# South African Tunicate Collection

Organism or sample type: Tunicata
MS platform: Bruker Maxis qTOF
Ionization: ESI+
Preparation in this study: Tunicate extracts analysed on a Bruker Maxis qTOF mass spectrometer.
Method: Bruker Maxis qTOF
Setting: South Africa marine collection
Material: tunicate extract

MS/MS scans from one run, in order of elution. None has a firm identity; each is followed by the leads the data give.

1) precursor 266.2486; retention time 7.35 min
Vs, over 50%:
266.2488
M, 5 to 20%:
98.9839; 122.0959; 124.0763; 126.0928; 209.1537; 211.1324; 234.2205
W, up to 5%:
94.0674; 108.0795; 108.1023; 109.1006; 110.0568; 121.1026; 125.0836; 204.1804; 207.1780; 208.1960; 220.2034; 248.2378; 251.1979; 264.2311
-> Ion formula probably C17H32NO+.

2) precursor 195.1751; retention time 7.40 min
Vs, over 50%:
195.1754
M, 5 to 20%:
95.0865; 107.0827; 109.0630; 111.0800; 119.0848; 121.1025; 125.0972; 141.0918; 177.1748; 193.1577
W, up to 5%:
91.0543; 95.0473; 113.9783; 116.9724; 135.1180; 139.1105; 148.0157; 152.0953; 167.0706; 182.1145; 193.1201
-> Likely formula C13H22O ([M+H]+, ion C13H23O+).

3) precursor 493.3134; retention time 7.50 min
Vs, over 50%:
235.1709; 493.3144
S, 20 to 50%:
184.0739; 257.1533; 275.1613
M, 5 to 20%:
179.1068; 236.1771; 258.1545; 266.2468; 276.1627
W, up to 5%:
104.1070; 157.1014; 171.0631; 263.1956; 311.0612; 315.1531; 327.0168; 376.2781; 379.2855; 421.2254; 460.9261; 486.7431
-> By mass alone: 157.1014 C12H13+, 104.1070 C5H14NO+.

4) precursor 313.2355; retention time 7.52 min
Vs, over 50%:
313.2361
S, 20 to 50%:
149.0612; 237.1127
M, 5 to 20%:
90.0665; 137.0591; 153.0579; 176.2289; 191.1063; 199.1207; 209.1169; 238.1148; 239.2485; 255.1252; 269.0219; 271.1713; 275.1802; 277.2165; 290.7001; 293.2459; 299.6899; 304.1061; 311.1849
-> Ion formula probably C18H33O4+. This spectrum alone may not be enough to confirm it.

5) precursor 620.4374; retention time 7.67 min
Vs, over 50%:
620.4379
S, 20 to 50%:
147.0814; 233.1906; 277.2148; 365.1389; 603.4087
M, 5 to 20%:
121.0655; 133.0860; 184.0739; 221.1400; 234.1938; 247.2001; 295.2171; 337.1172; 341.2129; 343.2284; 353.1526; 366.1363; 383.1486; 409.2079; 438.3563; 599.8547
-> Tentative formulas, best first: C38H58N3O4+, score 0.09.

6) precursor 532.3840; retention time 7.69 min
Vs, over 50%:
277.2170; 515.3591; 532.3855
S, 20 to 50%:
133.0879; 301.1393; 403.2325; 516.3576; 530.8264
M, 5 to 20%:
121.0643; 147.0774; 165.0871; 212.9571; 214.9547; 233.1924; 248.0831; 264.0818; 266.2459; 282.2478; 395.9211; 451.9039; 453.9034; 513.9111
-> Ion formula probably C28H54NO8+. This spectrum alone may not be enough to confirm it.

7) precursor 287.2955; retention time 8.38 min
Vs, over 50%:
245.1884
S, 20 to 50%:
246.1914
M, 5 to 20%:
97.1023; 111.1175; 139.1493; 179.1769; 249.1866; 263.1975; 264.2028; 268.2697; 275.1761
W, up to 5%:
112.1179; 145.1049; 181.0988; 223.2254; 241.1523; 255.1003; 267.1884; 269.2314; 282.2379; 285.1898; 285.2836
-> No confident match or formula.

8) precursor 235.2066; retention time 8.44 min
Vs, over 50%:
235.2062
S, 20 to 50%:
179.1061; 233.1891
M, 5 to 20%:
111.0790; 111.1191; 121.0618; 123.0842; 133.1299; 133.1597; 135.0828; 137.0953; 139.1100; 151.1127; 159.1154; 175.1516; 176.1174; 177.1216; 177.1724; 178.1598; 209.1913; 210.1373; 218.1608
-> Ion formula probably C16H27O+.

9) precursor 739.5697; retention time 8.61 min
Vs, over 50%:
184.0728 [C5H15NO4P+]
S, 20 to 50%:
739.5768 [C42H80N2O6P+ precursor]
M, 5 to 20%:
55.9832; 185.0773; 186.0782; 205.0430; 222.1092; 311.2578 [C19H35O3+]; 314.2604; 355.2794; 356.2774; 379.2908; 411.2526; 419.2290 [C19H36N2O6P+]; 442.3210; 449.2585; 479.2313; 494.9370; 498.8693; 736.4633; 737.4507; 737.5763
-> Likely formula C42H79N2O6P ([M+H]+, ion C42H80N2O6P+). A better scan would help confirm this.

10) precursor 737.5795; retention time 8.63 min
Vs, over 50%:
184.0745 [C5H15NO4P+]
S, 20 to 50%:
737.5863 [C39H82N2O8P+ precursor]
M, 5 to 20%:
179.0863 [C14H11+]; 311.2653; 312.2613; 343.2823 [C20H39O4+]; 356.2776 [C20H38NO4+]; 356.3040; 385.2299; 431.2123; 441.3304; 447.2763; 449.2525; 453.2841; 646.4421; 735.3821; 735.4899; 735.6113
-> Likely the lipid PC 31:0 (C39H78NO8P, [M+NH4]+).

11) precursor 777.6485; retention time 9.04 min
Vs, over 50%:
168.0798; 184.0725 [C5H15NO4P+]
S, 20 to 50%:
777.6455 [C43H90N2O7P+ precursor]
M, 5 to 20%:
124.9987; 150.0667; 169.0811; 337.1151; 469.3008 [C21H46N2O7P+]; 576.5618; 744.5624; 774.6114
W, up to 5%:
237.2196; 470.3094; 489.2928; 774.4749; 775.5887
-> Ion formula probably C43H90N2O7P+. A better scan would help confirm this.

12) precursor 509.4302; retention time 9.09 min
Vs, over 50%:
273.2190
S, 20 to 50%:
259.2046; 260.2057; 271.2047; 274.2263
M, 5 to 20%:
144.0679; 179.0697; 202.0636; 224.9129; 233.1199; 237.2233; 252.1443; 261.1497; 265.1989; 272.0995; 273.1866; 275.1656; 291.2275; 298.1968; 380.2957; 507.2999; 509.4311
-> Tentative formulas, best first: C30H57N2O4+, score 0.42.

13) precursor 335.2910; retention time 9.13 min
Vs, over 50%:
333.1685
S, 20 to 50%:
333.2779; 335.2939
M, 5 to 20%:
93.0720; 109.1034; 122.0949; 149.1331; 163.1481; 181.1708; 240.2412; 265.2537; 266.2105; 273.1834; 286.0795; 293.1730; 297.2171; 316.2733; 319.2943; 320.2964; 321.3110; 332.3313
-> No annotation.

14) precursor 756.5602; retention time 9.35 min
Vs, over 50%:
184.0746
S, 20 to 50%:
738.5585
M, 5 to 20%:
168.0757; 185.0780; 196.1237; 325.2724 [C20H37O3+]; 337.1145; 361.2841; 365.1394; 369.3661; 421.2656; 441.7791; 442.2658; 443.3188; 540.4789 [C36H62NO2+]; 577.5073; 613.5517; 614.5649; 739.5463; 753.5628; 754.5689; 756.5677
-> Likely formula C42H78NO8P ([M+H]+, ion C42H79NO8P+). Class: Glycerophospholipids. A better scan would help confirm this.

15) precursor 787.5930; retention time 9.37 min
Vs, over 50%:
184.0735 [C5H15NO4P+]
S, 20 to 50%:
787.5914 [C43H84N2O8P+ precursor]
M, 5 to 20%:
125.0006 [C2H6O4P+]; 233.1964; 325.2787; 395.2839; 479.2979; 504.3495 [C26H51NO6P+]; 505.3198; 601.5043; 604.5250; 605.5374; 605.5931; 606.5366; 689.9302; 728.5094; 784.6534; 785.6105
-> Ion formula probably C43H84N2O8P+.

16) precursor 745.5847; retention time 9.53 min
Vs, over 50%:
184.0739 [C5H15NO4P+]
S, 20 to 50%:
430.2915 [C19H45NO7P+]; 745.5805 [C41H82N2O7P+ precursor]
M, 5 to 20%:
115.9485; 125.0010 [C2H6O4P+]; 185.0746; 186.0755; 337.1056; 338.1042; 339.2921; 431.3126; 577.5256; 603.5186; 743.3882; 743.5720
W, up to 5%:
109.1029; 168.0616; 265.2494; 311.2579 [C19H35O3+]; 563.5452; 605.5388; 716.5571 [C40H79NO7P+]
-> Likely the lipid SM 36:2;O3 (C41H81N2O7P, [M+H]+).

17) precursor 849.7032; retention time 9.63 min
Vs, over 50%:
184.0742 [C5H15NO4P+]
M, 5 to 20%:
131.0871 [C10H11+]; 146.9785; 166.0574; 185.0754; 394.1949; 463.3042; 475.3221; 518.3412; 553.2479; 663.5641; 670.4911; 828.5424; 830.4709; 845.5676; 846.5729; 847.5463; 847.6436
W, up to 5%:
333.1710; 465.3177; 815.6140
-> Likely the lipid PC 39:0 (C47H94NO8P, [M+NH4]+).

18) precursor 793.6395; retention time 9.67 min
Vs, over 50%:
184.0742 [C5H15NO4P+]
M, 5 to 20%:
185.0783; 791.6567; 793.6374 [C43H90N2O8P+ precursor]
W, up to 5%:
73.9315; 111.1132; 125.0001 [C2H6O4P+]; 186.0749; 402.2934; 408.2930; 430.2878; 478.3283; 607.5544; 613.5572; 774.5019; 789.6449; 790.6329; 791.1685
-> Likely formula C43H86NO8P ([M+NH4]+, ion C43H90N2O8P+). Class: Glycerophospholipids.

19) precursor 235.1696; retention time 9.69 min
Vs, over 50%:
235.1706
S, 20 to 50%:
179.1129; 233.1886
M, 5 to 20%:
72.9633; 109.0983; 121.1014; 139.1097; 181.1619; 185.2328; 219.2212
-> The ion is C15H23O2+. A better scan would help confirm this.

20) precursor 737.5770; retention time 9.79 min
Vs, over 50%:
184.0745
M, 5 to 20%:
87.0236; 149.1342; 163.0772; 165.1358; 181.2005; 204.1557; 228.9939; 231.2143; 253.0687; 273.2232 [C19H29O+]; 359.2584 [C23H35O3+]; 378.2747 [C19H41NO4P+]; 381.2958; 382.2071; 413.2625; 513.4335; 558.4800; 646.1104; 720.5324; 721.5366; 737.5828 [C39H82N2O8P+ precursor]
-> Tentatively the lipid PC 31:0 (C39H78NO8P, [M+NH4]+).

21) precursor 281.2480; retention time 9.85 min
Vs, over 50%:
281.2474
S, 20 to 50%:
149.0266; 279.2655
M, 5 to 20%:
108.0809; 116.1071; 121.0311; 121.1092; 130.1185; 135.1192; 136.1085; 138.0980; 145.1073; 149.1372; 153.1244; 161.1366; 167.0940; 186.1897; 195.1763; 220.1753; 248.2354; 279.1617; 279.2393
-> Unassigned.

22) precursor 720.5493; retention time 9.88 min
Vs, over 50%:
184.0739 [C5H15NO4P+]
S, 20 to 50%:
185.0777; 577.5165; 720.5535 [C39H79NO8P+ precursor]
M, 5 to 20%:
109.0994; 119.0248; 124.9999 [C2H6O4P+]; 152.1552; 194.0984 [C14H12N+]; 329.1382; 363.2908 [C23H39O3+]; 365.1345; 381.2998 [C23H41O4+]; 382.3060 [C19H45NO4P+]; 385.2343 [C17H38O7P+]; 578.5225; 579.5302; 610.2501; 692.4870; 717.5110; 718.4469; 718.5682
-> Ion formula probably C39H79NO8P+.
